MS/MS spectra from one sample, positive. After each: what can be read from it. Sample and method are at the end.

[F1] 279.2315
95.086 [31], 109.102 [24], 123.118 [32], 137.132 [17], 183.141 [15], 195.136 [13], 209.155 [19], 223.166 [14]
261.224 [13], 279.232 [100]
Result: Ion formula C18H31O2+; adduct and structure open. This scan alone may not settle the call. tR 6.0 min.

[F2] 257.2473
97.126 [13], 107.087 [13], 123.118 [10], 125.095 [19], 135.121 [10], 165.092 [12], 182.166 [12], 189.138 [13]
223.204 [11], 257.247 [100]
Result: Tentative composition C16H33O2+. tR 5.9 min.

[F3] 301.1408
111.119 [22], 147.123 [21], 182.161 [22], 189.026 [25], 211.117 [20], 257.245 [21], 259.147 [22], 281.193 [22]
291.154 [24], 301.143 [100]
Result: Ion formula C16H22NaO4+; adduct and structure open. This ion alone may not settle the call. Some main peaks are unassigned, so the spectrum may be mixed. tR 5.9 min.

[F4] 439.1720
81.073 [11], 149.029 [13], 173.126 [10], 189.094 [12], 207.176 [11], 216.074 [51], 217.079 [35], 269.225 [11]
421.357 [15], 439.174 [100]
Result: Tentative composition C23H28NaO7+. This scan alone may not settle the call. tR 6.0 min.

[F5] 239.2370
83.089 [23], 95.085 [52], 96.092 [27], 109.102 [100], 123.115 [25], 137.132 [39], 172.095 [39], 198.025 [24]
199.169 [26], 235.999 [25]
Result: C16H31O+; most likely C16H30O as [M+H]+. No structure assigned. tR 5.9 min.

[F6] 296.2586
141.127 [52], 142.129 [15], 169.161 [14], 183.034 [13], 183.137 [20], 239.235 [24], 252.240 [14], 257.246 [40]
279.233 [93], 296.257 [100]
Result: Ion formula C18H34NO2+; adduct and structure open. tR 6.1 min.

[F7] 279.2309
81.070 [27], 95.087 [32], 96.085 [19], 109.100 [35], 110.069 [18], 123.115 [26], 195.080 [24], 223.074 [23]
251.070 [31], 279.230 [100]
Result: Small ions: 81.070 C6H9+. tR 6.1 min.

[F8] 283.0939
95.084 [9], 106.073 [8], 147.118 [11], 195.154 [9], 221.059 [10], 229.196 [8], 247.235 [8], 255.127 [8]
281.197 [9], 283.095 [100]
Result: Ion formula C15H16NaO4+; adduct and structure open. This ion alone may not settle the call. tR 5.8 min.

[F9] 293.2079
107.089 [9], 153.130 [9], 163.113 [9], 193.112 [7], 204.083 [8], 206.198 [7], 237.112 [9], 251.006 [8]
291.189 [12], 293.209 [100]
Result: Tentative composition C16H30NaO3+. This ion alone may not settle the call. tR 6.1 min.

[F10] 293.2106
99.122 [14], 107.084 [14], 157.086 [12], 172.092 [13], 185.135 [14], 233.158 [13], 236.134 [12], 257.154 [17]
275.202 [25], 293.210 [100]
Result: Tentative composition C18H29O3+. Some main peaks are unassigned, so the spectrum may be mixed. tR 5.9 min.

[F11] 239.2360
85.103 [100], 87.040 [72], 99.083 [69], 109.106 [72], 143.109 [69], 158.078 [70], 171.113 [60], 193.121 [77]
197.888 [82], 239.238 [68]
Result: Tentative composition C16H31O+. This scan alone may not settle the call. Some main peaks are unassigned, so the spectrum may be mixed. tR 5.8 min.

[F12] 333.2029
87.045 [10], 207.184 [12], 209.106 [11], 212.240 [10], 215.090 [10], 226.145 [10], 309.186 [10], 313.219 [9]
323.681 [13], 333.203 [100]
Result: Ion formula C18H30NaO4+; adduct and structure open. This ion alone may not settle the call. tR 6.0 min.

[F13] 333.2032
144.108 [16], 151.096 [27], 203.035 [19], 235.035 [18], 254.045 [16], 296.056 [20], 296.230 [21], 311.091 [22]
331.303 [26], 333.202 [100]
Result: Tentative composition C18H30NaO4+. This ion alone may not settle the call. Some main peaks are unassigned, so the spectrum may be mixed. tR 5.7 min.

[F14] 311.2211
85.097 [11], 121.069 [13], 135.117 [16] (C10H15+), 167.108 [10], 224.158 [13], 275.202 [13] (C18H27O2+), 276.158 [11], 293.211 [100] (C18H29O3+)
294.213 [26], 294.245 [12]
Result: A weak lead: FA 18:3;O2, C18H30O4, [M+H]+. tR 5.9 min.

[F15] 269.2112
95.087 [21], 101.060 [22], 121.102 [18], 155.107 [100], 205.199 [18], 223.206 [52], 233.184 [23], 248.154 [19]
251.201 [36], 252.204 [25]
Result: Ion formula C16H29O3+; adduct and structure open. tR 6.0 min.

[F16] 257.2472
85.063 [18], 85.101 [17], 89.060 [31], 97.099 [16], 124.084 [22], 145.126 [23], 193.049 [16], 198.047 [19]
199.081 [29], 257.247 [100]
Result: Tentative composition C16H33O2+. Some main peaks are unassigned, so the spectrum may be mixed. tR 5.8 min.

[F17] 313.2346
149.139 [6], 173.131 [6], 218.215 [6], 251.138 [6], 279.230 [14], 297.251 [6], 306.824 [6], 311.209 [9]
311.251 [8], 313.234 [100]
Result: Ion formula C16H34NaO4+; adduct and structure open. This ion alone may not settle the call. tR 6.1 min.

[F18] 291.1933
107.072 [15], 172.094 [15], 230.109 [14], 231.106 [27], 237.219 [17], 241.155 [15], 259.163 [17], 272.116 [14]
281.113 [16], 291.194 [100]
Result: Tentative composition C16H28NaO3+. This ion alone may not settle the call. Some main peaks are unassigned, so the spectrum may be mixed. tR 6.0 min.

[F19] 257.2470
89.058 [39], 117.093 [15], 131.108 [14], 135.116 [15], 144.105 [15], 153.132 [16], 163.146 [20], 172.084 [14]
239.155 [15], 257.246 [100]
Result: Tentative composition C16H33O2+. Some main peaks are unassigned, so the spectrum may be mixed. tR 6.0 min.

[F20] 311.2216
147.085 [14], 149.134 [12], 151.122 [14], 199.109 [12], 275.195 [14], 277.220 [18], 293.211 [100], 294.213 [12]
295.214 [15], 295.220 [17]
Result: Tentative composition C18H31O4+. tR 5.7 min.

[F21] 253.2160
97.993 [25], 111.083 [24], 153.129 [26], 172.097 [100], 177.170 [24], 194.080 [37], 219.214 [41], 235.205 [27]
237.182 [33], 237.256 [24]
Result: Tentative composition C16H29O2+. Some main peaks are unassigned, so the spectrum may be mixed. tR 6.1 min.

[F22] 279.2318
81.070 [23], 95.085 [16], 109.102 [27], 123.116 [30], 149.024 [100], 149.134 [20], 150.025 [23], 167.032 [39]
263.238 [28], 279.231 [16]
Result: Tentative composition C18H31O2+. Some main peaks are unassigned, so the spectrum may be mixed. tR 5.9 min.

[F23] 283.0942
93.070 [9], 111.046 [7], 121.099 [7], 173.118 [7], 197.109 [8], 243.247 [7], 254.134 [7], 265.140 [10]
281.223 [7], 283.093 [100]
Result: Ion formula C15H16NaO4+; adduct and structure open. This ion alone may not settle the call. tR 5.8 min.

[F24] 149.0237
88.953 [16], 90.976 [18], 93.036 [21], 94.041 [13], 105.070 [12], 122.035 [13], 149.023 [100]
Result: Tentative composition C8H5O3+. tR 5.9 min.

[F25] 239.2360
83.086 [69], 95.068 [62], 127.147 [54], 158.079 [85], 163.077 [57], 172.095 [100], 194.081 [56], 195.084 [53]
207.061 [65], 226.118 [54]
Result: Tentative composition C16H31O+. This scan alone may not settle the call. Some main peaks are unassigned, so the spectrum may be mixed. tR 6.0 min.

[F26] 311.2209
87.047 [7], 99.081 [9] (C6H11O+), 121.064 [11] (C8H9O+), 149.022 [7], 151.117 [7], 211.133 [12] (C12H19O3+), 252.135 [7], 275.201 [10] (C18H27O2+)
293.212 [100] (C18H29O3+), 294.214 [24]
Result: C18H31O4+; most likely C18H30O4 as [M+H]+. No structure assigned. tR 5.9 min.

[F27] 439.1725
109.102 [6] (C8H13+), 201.053 [16], 216.075 [83] (C11H13NaO3+•), 217.081 [13], 249.110 [7] (C12H18NaO4+), 319.037 [7], 360.338 [7], 408.150 [7]
416.180 [9], 439.172 [100] (precursor)
Result: Tentative composition C23H28NaO7+. tR 6.0 min.
Possible structures for C23H28O7 [M+Na]+ (probability): C=CCc1cc(OC)c(OC(C)C(=O)c2cc(OC)c(OC)c(OC)c2)c(OC)c1 15%; C=CCc1cc(OC)c(OC(C)C(O)c2ccc(OC(C)=O)c(OC)c2)c(OC)c1 (in silico) 10%; CC=Cc1cc(OC)c(OC(C)C(=O)c2cc(OC)c(OC)c(OC)c2)c(OC)c1 7%; C=CCc1cc(OC)c(OC(C)C(=O)c2ccc(OCOC)c(OC)c2)c(OC)c1 6%; none of these 62%

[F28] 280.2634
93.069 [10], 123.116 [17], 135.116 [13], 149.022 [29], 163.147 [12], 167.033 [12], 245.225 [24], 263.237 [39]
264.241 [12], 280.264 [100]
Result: A weak lead: FA 18:2 amide, C18H33NO, [M+H]+. tR 6.0 min.

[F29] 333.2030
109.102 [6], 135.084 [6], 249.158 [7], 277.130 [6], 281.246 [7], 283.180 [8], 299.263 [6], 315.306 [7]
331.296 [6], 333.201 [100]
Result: Tentative composition C18H30NaO4+. This ion alone may not settle the call. tR 5.9 min.

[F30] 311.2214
85.044 [9], 125.097 [13] (C8H13O+), 145.097 [8], 275.200 [13] (C18H27O2+), 276.204 [12], 283.123 [8], 292.237 [9], 293.210 [100] (C18H29O3+)
294.213 [38], 295.227 [15]
Result: C18H31O4+; most likely C18H30O4 as [M+H]+. No structure assigned. tR 5.9 min.

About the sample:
Source: Homo sapiens
MS platform: maXis
Preparation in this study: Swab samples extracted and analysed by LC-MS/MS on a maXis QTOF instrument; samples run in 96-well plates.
Run details: material: skin of right hand
Data set: Amazon skin and environmental samples
Repository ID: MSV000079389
